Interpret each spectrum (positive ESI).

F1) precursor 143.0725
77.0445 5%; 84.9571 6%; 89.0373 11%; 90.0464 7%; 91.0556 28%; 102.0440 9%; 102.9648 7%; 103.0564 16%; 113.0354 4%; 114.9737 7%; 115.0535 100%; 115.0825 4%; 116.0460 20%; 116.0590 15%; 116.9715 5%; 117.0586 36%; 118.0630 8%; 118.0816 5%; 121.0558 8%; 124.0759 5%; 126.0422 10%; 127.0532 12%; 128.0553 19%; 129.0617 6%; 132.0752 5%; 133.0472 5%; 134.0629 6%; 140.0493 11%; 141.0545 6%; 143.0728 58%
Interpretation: Low-mass fragments fit 115.0535 C9H7+. Observed at 2.7 min.

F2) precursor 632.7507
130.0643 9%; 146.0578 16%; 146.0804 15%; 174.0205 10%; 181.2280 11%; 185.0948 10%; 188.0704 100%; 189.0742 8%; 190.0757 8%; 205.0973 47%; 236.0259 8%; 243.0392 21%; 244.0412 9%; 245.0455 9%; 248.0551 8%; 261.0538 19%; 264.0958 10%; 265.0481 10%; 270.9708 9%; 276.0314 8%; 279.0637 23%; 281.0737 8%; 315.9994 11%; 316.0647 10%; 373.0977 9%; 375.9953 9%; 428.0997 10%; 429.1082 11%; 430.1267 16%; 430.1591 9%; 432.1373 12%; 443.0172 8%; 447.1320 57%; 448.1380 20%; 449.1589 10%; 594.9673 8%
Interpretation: Low-mass fragments fit 146.0804 C6H12NO3+, 130.0643 C9H8N+. Observed at 2.8 min.

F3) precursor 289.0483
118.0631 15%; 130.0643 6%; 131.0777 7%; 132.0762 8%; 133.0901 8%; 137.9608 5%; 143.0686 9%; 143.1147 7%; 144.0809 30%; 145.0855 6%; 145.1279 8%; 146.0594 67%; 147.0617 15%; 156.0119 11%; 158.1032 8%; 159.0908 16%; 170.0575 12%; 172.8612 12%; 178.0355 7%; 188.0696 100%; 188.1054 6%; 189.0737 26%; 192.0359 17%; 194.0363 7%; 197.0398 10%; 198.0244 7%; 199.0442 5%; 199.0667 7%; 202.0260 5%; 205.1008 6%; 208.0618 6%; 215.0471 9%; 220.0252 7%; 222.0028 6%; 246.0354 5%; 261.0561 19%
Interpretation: Low-mass fragments fit 144.0809 C10H10N+, 130.0643 C9H8N+. Observed at 2.9 min.

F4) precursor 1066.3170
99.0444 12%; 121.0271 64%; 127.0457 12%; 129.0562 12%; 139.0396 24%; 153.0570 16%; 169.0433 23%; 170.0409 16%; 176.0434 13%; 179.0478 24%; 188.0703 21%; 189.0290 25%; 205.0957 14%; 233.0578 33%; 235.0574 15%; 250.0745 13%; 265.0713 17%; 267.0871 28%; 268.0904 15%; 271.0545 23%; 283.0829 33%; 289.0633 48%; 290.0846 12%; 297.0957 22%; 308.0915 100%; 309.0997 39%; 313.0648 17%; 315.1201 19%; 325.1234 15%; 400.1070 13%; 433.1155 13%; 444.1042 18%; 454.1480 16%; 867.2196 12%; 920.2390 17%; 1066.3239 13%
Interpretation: Low-mass fragments fit 139.0396 C7H7O3+, 99.0444 C5H7O2+. Observed at 3.1 min.

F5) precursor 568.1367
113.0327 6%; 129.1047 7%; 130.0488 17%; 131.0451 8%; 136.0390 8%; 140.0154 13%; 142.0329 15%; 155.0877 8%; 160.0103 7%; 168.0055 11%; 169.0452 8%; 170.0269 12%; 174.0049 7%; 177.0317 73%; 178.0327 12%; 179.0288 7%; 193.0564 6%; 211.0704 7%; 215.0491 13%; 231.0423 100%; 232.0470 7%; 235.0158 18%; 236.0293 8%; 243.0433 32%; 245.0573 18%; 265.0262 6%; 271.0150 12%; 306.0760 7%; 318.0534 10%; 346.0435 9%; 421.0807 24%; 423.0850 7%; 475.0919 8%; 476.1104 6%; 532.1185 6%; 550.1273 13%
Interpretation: Mass differences fit H2O to 550.1273. Observed at 3.3 min.

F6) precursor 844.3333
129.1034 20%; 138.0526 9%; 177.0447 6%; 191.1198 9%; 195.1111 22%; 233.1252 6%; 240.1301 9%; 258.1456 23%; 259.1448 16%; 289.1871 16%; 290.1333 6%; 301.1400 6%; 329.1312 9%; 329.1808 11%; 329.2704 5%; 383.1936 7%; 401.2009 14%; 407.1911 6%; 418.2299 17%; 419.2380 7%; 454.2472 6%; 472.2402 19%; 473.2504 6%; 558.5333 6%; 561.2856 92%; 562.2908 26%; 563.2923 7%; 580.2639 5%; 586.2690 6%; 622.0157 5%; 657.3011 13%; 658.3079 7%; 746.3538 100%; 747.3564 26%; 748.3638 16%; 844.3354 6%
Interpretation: Fragments: 289.1871 C12H25N4O4+, 240.1301 C6H18N5O5+, 233.1252 C8H17N4O4+. The ion is C31H55N7O18P+. Observed at 3.4 min.

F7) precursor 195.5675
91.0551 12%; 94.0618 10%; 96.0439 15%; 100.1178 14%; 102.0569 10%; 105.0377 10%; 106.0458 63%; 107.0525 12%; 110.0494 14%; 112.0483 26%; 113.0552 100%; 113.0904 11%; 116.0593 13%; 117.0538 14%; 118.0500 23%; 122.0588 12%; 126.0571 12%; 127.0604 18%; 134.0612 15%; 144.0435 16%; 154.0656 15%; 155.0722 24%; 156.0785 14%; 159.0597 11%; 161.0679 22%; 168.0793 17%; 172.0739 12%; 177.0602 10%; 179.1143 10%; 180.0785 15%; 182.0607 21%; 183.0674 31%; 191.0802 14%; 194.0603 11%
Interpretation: No confident match or formula. Observed at 3.4 min.

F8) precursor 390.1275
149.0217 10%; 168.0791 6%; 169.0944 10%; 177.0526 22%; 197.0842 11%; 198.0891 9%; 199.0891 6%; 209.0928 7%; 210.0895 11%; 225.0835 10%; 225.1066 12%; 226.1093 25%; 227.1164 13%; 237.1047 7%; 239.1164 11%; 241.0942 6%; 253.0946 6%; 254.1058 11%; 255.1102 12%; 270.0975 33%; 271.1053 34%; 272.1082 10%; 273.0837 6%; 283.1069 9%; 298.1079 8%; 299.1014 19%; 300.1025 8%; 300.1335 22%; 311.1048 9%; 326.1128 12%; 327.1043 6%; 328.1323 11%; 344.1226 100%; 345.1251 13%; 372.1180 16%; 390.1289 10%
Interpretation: Assigned ions: 344.1226 C17H18N3O5+, 300.1335 C16H18N3O3+, 299.1014 C16H15N2O4+, 270.0975 C12H16NO6+. Tentative composition C18H20N3O7+. Likely class: Carboxylic acids and derivatives. Observed at 3.4 min.

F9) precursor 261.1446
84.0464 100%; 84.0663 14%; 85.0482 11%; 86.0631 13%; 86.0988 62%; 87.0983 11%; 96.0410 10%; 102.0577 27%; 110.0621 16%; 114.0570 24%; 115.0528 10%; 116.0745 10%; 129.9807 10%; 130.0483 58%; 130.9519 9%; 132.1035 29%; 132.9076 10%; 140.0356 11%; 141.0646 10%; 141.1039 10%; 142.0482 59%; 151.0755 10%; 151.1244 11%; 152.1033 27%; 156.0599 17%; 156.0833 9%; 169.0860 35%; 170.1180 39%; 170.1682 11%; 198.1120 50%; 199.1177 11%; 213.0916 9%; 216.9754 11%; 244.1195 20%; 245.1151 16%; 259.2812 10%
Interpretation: The ion is C11H21N2O5+. A better scan would help confirm this. Some main peaks are unassigned, so the spectrum may be mixed. Observed at 3.5 min.

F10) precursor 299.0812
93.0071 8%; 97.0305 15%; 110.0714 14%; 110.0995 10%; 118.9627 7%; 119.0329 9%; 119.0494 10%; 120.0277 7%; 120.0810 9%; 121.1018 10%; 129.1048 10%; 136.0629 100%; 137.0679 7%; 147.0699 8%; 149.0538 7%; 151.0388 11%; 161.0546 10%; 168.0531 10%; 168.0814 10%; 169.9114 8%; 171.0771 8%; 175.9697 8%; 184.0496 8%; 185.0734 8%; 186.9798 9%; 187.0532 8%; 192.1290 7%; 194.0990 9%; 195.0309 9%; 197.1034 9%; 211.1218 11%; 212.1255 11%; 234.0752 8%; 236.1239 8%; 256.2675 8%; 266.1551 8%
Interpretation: Formula candidates: C11H15N4O4S+ 0.08. Low-mass fragments fit 121.1018 C9H13+, 120.0810 C8H10N+. Observed at 3.5 min.

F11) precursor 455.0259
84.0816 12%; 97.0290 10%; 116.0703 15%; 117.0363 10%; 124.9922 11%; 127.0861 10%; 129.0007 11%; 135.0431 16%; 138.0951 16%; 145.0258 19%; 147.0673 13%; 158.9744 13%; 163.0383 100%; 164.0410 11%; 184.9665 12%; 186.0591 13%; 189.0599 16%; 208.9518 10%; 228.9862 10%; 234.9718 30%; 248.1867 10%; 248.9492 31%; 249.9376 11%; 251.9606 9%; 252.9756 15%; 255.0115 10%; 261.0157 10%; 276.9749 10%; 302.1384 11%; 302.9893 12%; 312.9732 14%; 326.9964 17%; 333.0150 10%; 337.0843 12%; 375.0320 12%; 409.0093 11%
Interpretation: Low-mass fragments fit 116.0703 C5H10NO2+, 97.0290 C5H5O2+, 84.0816 C5H10N+. Observed at 3.6 min.

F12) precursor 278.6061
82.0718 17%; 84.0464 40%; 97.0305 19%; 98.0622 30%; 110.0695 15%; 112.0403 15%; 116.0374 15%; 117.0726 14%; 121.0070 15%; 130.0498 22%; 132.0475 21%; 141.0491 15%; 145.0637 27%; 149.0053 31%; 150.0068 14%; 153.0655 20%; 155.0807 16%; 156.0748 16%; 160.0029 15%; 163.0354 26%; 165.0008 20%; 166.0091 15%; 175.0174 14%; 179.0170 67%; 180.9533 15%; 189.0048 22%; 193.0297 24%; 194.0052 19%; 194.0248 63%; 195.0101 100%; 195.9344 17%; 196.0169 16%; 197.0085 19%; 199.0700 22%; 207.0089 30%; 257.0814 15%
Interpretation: No annotation. Observed at 3.7 min.

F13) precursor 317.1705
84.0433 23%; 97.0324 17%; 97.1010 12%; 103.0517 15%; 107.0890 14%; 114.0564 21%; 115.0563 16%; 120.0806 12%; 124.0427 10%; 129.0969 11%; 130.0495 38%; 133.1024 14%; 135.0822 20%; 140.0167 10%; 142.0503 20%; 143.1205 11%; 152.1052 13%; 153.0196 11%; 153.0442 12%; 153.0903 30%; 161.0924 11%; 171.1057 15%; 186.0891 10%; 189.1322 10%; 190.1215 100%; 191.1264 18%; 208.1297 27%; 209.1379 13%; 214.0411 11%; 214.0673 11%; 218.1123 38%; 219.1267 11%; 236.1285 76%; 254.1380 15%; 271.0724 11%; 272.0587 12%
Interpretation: Tentative composition C14H25N2O6+. A better scan would help confirm this. Observed at 3.7 min.

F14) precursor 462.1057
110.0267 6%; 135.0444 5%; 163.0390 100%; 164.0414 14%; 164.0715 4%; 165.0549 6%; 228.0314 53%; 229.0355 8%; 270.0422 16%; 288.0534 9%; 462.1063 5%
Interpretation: Fragment formulas: 288.0534 C11H14NO6S+, 270.0422 C11H12NO5S+, 228.0314 C9H10NO4S+, 165.0549 C9H9O3+, 163.0390 C9H7O3+, 110.0267 C2H8NO2S+. Ion C18H24NO11S+, likely [M+H]+ of C18H23NO11S; structure open. Observed at 3.8 min.

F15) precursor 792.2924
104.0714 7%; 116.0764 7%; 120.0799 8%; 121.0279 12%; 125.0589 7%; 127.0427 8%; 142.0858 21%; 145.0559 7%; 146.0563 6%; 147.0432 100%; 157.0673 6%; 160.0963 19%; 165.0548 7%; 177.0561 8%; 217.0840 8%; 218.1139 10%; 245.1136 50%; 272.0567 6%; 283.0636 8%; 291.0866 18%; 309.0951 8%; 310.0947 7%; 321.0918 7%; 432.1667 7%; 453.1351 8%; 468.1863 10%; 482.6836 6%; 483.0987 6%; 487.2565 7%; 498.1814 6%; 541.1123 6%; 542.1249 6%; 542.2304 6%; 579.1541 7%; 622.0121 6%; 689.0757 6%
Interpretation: Tentative composition C34H50NO20+. A better scan would help confirm this. Observed at 4.2 min.

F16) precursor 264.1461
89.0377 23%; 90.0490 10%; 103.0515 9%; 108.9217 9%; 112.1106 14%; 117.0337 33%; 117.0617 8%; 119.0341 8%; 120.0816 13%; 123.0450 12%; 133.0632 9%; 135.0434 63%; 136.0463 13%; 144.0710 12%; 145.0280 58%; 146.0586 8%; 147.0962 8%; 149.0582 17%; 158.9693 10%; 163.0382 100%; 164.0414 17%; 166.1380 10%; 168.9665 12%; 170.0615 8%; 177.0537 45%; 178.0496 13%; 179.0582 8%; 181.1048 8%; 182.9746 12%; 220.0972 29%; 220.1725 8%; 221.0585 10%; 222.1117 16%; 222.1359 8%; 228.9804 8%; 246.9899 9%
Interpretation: Low-mass fragments fit 120.0816 C8H10N+, 89.0377 C7H5+. Observed at 4.2 min.

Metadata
Species: Solanum tuberosum
Mass spectrometer: maXis Impact
Sample metadata: material: potato tuber; treatment: raw (unprocessed); method: C18 reversed-phase, positive polarity, maXis Impact; strain: Mountain Rose; flesh color: Red
Project: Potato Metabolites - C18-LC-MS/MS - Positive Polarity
Tags: Potato metabolites
